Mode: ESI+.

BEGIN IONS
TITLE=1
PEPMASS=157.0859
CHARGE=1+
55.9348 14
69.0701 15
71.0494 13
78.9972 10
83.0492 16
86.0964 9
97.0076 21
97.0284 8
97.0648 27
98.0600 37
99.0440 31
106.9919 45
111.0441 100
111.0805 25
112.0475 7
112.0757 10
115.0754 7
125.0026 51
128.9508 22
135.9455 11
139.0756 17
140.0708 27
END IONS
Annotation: C8H13O3+; most likely C8H12O3 as [M+H]+. No structure assigned. Confidence 0.89. RT 0.5 min.
Structure candidates for C8H12O3 [M+H]+, most likely first: 6-(2-oxopropyl)oxan-2-one, CC(=O)CC1CCCC(=O)O1 8%; 3-(3-oxobutyl)oxolan-2-one, CC(=O)CCC1CCOC1=O 3%; none of these 89%
Fragment ions: 139.0756 C8H11O2+; 115.0754 C6H11O2+; 111.0805 C7H11O+; 111.0441 C6H7O2+; 99.0440 C5H7O2+; 97.0648 C6H9O+; 97.0284 C5H5O2+; 83.0492 C5H7O+; 71.0494 C4H7O+; 69.0701 C5H9+

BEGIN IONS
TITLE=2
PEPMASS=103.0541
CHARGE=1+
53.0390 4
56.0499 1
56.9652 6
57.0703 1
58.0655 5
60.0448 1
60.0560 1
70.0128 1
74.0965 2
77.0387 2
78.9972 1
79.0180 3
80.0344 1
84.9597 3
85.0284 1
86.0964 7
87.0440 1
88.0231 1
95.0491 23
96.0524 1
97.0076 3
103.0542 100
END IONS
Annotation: Small ions: 77.0387 C6H5+, 53.0390 C4H5+. RT 0.5 min.

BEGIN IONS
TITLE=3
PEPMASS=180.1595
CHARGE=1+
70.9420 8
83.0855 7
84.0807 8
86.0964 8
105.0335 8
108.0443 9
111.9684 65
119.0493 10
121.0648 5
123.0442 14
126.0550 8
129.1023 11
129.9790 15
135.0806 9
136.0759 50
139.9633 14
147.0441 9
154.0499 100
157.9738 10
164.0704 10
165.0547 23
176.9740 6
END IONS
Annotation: Likely inorganic or metal-containing ion. This scan alone may not settle the call. Confidence 0.78. RT 0.6 min.

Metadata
Organism or sample type: Homo sapiens
MS platform: Q Exactive
Study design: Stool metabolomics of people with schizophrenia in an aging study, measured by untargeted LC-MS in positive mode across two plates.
Material: stool
Clinical group: schizophrenia
Method: positive mode, Q Exactive
Dataset: Schizophrenia and aging study
Keywords: Metabolomics, Stool, LC/MS
MassIVE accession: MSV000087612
